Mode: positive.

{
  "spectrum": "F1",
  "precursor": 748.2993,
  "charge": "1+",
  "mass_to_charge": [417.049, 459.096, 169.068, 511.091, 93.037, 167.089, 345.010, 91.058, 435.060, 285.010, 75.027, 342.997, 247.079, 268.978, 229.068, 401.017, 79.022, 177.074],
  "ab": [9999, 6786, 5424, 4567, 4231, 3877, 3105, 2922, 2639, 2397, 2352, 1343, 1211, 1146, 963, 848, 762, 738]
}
Formula candidates: C37H50NO13S+ 0.48. It comes off at 11.5 min.

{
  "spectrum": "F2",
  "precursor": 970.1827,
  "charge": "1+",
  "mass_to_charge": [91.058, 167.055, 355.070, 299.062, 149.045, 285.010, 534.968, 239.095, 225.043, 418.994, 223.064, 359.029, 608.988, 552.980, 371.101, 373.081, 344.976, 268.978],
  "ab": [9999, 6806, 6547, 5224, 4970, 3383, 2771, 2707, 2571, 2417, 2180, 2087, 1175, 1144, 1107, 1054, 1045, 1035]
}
Likely siloxane background ion. It comes off at 11.5 min.

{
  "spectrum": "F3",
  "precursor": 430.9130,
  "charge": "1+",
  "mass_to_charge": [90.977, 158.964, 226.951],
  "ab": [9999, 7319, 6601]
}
Likely salt cluster ion: C6H6O12Na7+. It comes off at 11.7 min.

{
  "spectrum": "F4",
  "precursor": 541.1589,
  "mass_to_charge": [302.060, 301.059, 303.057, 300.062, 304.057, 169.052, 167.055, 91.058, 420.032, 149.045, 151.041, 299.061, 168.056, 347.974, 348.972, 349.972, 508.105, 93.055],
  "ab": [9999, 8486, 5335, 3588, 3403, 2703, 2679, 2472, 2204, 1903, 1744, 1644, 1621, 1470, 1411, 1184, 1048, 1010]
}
Not annotated. It comes off at 11.7 min.

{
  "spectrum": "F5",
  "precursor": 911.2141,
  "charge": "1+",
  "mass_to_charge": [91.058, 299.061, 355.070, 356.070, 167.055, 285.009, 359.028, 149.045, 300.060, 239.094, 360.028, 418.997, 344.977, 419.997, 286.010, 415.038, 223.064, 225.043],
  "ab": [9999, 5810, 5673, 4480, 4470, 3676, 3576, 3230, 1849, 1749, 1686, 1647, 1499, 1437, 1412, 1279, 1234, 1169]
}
Likely siloxane background ion. It comes off at 11.7 min.

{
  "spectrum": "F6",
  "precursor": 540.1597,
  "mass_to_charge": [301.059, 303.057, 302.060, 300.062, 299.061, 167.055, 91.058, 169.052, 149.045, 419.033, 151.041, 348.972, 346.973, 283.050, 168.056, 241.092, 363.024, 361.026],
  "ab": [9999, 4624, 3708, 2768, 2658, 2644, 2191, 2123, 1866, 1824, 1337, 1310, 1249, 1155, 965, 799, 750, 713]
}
Unknown. It comes off at 11.8 min.

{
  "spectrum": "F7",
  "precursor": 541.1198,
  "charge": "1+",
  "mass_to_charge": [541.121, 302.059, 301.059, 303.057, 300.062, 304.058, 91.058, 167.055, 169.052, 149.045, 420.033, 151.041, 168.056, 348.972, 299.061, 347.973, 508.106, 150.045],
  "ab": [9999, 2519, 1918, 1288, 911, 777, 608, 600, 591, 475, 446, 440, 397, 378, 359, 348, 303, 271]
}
No confident match or formula. It comes off at 11.8 min.

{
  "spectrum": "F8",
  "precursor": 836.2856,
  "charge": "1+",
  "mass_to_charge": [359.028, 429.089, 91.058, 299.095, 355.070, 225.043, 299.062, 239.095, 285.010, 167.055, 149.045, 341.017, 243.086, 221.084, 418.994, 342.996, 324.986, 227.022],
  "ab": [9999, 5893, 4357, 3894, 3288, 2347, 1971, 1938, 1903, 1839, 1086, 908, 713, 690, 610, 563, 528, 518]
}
Likely siloxane background ion. It comes off at 11.8 min.

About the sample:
Instrument: Q Exactive
Method: C18 reverse phase, Q Exactive
Run type: blank
Data set: DOM samples from Aruba 2019
Repository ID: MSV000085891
